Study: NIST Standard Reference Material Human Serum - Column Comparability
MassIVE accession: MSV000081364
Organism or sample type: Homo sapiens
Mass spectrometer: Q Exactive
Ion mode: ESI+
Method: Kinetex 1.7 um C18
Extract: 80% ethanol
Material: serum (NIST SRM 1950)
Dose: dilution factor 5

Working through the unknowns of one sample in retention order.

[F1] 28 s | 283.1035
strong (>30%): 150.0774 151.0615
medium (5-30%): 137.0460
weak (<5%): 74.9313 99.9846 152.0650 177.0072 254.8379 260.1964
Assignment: Ion C11H15N4O5+, likely [M+H]+ of C11H14N4O5; structure open. This ion alone may not settle the call.
Fragment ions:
  151.0615 C6H7N4O+
  137.0460 C5H5N4O+

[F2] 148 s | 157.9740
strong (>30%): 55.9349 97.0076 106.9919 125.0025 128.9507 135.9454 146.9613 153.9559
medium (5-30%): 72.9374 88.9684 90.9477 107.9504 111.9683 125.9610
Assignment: Likely inorganic or metal-containing ion.

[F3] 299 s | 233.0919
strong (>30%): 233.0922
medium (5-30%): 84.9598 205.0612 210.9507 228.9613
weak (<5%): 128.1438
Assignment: Losses from the precursor: C2H4 to 205.0612.

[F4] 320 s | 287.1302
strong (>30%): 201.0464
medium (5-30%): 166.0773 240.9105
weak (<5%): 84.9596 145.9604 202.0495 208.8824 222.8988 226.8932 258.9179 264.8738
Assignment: Candidate ion formulas, none certain: C17H20ClN2+, score 0.30.

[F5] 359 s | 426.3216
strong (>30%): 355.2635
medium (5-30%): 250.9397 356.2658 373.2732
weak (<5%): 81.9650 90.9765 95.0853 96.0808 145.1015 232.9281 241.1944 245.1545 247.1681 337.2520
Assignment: [M+NH4]+ of C24H40O5; best candidate, uncertain: cholic acid, CC(CCC(=O)O)C1CCC2C3C(O)CC4CC(O)CCC4(C)C3CC(O)C12C. Likely class: Steroids and steroid derivatives.
Ranked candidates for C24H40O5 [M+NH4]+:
  cholic acid, CC(CCC(=O)O)C1CCC2C3C(O)CC4CC(O)CCC4(C)C3CC(O)C12C, p=0.62
  avicholic acid, CC(CCC(=O)O)C1C(O)CC2C3C(O)CC4CC(O)CCC4(C)C3CCC21C, p=0.04
  other, p=0.34
Fragment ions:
  373.2732 C24H37O3+ (loss of 2 H2O + NH3)
  355.2635 C24H35O2+ (loss of H9NO3)
  145.1015 C11H13+

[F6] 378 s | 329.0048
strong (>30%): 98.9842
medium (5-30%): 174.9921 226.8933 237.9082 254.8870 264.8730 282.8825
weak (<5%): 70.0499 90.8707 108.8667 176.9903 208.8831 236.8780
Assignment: Likely inorganic or metal-containing ion.

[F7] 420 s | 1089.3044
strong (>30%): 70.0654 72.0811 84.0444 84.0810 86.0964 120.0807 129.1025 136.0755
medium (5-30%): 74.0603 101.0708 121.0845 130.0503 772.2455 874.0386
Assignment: No annotation.

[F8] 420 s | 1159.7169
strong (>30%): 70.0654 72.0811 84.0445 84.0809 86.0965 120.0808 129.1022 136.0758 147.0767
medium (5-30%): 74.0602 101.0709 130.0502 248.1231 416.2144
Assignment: No confident match or formula.
